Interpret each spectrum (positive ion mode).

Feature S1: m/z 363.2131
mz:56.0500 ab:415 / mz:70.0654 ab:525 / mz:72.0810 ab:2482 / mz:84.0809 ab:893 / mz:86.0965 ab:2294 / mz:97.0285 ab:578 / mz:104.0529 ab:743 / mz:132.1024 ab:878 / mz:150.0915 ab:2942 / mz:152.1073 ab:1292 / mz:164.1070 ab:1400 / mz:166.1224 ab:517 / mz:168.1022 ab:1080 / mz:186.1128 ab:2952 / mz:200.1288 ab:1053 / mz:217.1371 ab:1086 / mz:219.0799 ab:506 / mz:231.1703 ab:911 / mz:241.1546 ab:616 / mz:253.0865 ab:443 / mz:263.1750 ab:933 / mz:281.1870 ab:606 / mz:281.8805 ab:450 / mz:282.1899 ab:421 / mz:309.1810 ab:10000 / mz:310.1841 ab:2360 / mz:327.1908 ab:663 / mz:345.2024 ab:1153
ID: C16H31N2O7+; most likely C16H30N2O7 as [M+H]+. No structure assigned. Class: Carboxylic acids and derivatives. (p = 0.90). Elutes at 86 s.
Peak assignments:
56.0500: C3H6N+
70.0654: C4H8N+
72.0810: C4H10N+
84.0809: C5H10N+
86.0965: C5H12N+
97.0285: C5H5O2+
132.1024: C6H14NO2+
150.0915: C9H12NO+
152.1073: C9H14NO+
164.1070: C10H14NO+ (loss of C6H17NO6)
166.1224: C10H16NO+ (loss of C6H15NO6)
168.1022: C9H14NO2+ (loss of C7H17NO5)
186.1128: C9H16NO3+ (loss of C7H15NO4)
200.1288: C10H18NO3+ (loss of C6H13NO4)
231.1703: C11H23N2O3+ (loss of C5H8O4)
241.1546: C12H21N2O3+ (loss of C4H10O4)
263.1750: C15H23N2O2+ (loss of CH8O5)
281.1870: C15H25N2O3+ (loss of CH6O4)
309.1810: C16H25N2O4+ (loss of 3 H2O)
345.2024: C16H29N2O6+ (loss of H2O)

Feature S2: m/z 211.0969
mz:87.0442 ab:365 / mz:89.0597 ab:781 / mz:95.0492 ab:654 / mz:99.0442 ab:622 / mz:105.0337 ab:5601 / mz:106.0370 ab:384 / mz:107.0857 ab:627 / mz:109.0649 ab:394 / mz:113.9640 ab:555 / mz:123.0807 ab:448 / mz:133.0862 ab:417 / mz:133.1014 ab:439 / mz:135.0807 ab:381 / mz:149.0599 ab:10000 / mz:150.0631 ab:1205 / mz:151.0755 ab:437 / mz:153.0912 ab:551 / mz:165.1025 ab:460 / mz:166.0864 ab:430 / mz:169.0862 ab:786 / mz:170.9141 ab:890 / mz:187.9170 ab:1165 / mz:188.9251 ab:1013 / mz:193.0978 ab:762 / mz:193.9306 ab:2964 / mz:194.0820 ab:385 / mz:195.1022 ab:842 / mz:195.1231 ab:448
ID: C11H15O4+; most likely C11H14O4 as [M+H]+. No structure assigned. (p = 0.78). Elutes at 88 s.
Chance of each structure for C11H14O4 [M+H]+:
15% 2-(2-Hydroxyethoxy)ethyl benzoate, O=C(OCCOCCO)c1ccccc1
4% 2-(methoxymethoxy)ethyl benzoate, COCOCCOC(=O)c1ccccc1
81% none of these
Peak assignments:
89.0597: C4H9O2+ (loss of C7H6O2)
95.0492: C6H7O+ (loss of C5H8O3)
99.0442: C5H7O2+ (loss of C6H8O2)
105.0337: C7H5O+ (loss of C4H10O3)
107.0857: C8H11+ (loss of C3H4O4)
123.0807: C8H11O+ (loss of C3H4O3)
133.1014: C10H13+ (loss of CH2O4)
149.0599: C9H9O2+ (loss of C2H6O2)
151.0755: C9H11O2+ (loss of C2H4O2)
153.0912: C9H13O2+ (loss of C2H2O2)
169.0862: C9H13O3+ (loss of C2H2O)

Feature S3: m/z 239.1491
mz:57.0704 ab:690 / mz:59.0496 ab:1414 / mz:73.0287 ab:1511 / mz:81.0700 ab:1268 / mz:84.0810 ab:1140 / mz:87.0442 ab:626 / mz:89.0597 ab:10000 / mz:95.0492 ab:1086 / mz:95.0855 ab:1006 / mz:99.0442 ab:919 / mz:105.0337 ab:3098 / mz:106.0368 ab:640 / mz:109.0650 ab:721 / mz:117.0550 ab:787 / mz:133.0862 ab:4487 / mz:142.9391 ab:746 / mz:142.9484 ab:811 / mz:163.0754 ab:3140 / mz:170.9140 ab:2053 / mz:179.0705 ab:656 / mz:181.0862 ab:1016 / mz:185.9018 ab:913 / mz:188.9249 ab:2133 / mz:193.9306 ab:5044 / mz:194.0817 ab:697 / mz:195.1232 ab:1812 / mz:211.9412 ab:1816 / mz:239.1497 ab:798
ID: By mass alone: 133.0862 C6H13O3+, 89.0597 C4H9O2+, 84.0810 C5H10N+, 59.0496 C3H7O+, 57.0704 C4H9+. Often a marker: 133.0862 (polyethylene glycol unit), 89.0597 (polyethylene glycol unit); isomers are possible. Elutes at 81 s.

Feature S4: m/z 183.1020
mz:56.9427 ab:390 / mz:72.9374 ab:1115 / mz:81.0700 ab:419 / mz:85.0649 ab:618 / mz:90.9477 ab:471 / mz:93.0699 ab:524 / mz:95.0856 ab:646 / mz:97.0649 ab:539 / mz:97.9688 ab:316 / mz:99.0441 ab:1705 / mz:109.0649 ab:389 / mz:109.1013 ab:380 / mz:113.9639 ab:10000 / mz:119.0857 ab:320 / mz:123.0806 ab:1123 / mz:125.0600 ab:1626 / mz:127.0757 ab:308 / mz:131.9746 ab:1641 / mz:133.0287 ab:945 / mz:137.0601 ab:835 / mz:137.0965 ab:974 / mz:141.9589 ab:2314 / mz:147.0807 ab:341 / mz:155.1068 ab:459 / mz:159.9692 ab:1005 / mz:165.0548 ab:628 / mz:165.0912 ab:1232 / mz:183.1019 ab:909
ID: C10H15O3+; most likely C10H14O3 as [M+H]+. No structure assigned. Much of the strong signal is not assigned to this ion. Elutes at 88 s.

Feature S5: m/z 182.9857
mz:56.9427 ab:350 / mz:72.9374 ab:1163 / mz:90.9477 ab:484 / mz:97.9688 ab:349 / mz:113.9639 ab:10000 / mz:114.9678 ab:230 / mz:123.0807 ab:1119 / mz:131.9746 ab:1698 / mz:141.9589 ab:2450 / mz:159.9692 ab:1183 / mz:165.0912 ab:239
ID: Reads as inorganic or metal-containing ion. (p = 0.80). Elutes at 78 s.

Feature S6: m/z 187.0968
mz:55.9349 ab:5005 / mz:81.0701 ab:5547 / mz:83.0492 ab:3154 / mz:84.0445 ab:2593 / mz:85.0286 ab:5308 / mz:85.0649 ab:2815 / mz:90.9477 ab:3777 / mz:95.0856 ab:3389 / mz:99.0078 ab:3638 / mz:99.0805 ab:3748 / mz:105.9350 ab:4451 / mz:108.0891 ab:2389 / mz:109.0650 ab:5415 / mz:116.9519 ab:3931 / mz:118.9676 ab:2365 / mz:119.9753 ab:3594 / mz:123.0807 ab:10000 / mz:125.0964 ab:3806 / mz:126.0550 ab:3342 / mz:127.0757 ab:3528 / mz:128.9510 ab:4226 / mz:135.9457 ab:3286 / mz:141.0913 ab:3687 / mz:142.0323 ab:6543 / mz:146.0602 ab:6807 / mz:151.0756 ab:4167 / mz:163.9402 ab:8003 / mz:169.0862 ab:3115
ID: C9H15O4+; most likely C9H14O4 as [M+H]+. No structure assigned. Much of the strong signal is not assigned to this ion. Elutes at 86 s.

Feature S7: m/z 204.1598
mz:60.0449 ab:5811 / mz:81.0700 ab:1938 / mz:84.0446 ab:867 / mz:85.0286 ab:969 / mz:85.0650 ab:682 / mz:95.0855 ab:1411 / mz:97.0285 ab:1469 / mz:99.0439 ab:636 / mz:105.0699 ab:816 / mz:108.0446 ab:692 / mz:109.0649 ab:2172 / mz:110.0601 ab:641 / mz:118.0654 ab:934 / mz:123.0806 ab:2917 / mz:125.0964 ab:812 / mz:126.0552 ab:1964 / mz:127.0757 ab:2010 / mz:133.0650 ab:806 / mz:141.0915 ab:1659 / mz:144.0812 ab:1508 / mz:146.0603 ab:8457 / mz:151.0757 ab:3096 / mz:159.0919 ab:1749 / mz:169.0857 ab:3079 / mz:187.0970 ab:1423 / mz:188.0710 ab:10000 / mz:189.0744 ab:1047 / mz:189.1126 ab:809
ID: Composition C10H22NO3+; not identified further. This scan alone may not settle the call. Much of the strong signal is not assigned to this ion. Elutes at 86 s.

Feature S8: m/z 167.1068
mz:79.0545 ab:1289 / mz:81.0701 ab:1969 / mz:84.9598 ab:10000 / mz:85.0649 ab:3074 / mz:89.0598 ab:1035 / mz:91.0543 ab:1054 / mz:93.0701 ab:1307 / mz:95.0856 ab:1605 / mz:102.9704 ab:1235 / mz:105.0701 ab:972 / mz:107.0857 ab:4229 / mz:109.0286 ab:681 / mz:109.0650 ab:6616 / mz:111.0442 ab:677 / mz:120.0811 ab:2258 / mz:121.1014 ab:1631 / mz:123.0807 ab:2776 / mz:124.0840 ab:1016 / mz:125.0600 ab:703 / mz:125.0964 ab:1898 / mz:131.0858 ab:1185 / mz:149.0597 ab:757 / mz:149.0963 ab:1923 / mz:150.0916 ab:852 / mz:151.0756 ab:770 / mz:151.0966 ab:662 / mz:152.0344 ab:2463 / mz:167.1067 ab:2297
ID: Neutral losses: H2O to 149.0963, C2H2O to 125.0964, CH2O2 to 121.1014, C2H4O2 to 107.0857. By mass alone: 151.0756 C9H11O2+, 149.0963 C10H13O+, 125.0964 C8H13O+, 125.0600 C7H9O2+, 123.0807 C8H11O+, 121.1014 C9H13+, 120.0811 C8H10N+, 111.0442 C6H7O2+, 109.0650 C7H9O+, 109.0286 C6H5O2+, 107.0857 C8H11+, 105.0701 C8H9+, 95.0856 C7H11+, 93.0701 C7H9+, 91.0543 C7H7+, 89.0598 C4H9O2+, 85.0649 C5H9O+, 81.0701 C6H9+, 79.0545 C6H7+. Often a marker: 120.0811 (phenylalanine immonium); isomers are possible. Elutes at 78 s.

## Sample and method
Organism or sample type: Homo sapiens
Instrument: Q Exactive
Study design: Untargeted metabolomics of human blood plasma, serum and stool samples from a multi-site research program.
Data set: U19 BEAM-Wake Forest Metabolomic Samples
